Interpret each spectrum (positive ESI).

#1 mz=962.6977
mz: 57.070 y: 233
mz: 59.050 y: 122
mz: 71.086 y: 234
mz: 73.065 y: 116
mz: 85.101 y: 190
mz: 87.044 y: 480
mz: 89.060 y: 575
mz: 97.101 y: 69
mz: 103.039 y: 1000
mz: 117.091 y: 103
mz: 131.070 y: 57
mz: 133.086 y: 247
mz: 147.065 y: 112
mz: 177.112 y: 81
Assigned ions: 103.039 C4H7O3+, 89.060 C4H9O2+. Likely formula C48H96O17 ([M+NH4]+, ion C48H100NO17+). It comes off at 6.1 min.
Ranked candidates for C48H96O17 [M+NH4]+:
  12% CCCCCCCCCCCCCCCCCCOCCOCCOCCOCCOCCOCCOCCOCCOCCOCCOCCOCCOCCOCCOCC(=O)O (in silico)
  88% not listed

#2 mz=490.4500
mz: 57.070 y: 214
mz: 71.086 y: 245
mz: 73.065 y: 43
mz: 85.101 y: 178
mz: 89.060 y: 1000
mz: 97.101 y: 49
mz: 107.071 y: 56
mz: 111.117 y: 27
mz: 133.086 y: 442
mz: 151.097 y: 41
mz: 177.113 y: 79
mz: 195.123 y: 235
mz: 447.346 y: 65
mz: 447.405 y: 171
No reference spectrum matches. No formula scored well. By mass alone: 107.071 C4H11O3+, 89.060 C4H9O2+, 85.101 C6H13+, 71.086 C5H11+, 57.070 C4H9+. It comes off at 6.3 min.

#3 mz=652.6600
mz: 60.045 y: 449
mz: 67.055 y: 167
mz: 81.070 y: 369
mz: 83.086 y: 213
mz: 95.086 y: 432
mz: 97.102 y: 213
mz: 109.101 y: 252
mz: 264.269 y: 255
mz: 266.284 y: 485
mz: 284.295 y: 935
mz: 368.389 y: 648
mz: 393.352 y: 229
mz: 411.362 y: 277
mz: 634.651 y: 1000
Tentatively the lipid Cer 42:0;O2 (C42H85NO3, [M+H]+). It comes off at 6.4 min.

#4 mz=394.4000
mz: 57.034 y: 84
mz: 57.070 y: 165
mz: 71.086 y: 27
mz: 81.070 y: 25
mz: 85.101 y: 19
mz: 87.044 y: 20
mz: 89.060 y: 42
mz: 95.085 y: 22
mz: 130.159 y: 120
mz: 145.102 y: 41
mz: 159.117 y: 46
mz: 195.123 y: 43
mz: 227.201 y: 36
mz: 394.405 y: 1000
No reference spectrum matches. No formula scored well. By mass alone: 159.117 C12H15+, 130.159 C8H20N+, 89.060 C4H9O2+, 57.070 C4H9+, 57.034 C3H5O+. It comes off at 6.8 min.

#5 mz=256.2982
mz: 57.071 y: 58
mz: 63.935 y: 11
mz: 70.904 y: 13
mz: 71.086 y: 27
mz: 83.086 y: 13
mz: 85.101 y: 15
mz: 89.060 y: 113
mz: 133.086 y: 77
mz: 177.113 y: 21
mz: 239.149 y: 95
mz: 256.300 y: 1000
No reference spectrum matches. No formula scored well. By mass alone: 85.101 C6H13+. It comes off at 7.4 min.

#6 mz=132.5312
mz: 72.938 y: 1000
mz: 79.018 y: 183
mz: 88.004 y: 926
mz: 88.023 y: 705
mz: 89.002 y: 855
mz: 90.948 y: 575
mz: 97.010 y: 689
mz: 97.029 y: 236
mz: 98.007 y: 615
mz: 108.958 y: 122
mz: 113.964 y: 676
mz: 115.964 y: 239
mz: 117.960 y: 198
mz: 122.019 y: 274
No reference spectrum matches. No formula scored well. It comes off at 8.0 min.

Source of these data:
Source: Homo sapiens
MS platform: Q Exactive
Sample metadata: method: C18 positive ESI, Q Exactive; extract: ethanol-water (9:1); material: nasal cavity; clinical group: healthy
Project: Amerindians UrbanizationGradient
Keywords: feces, urine, skin, urban
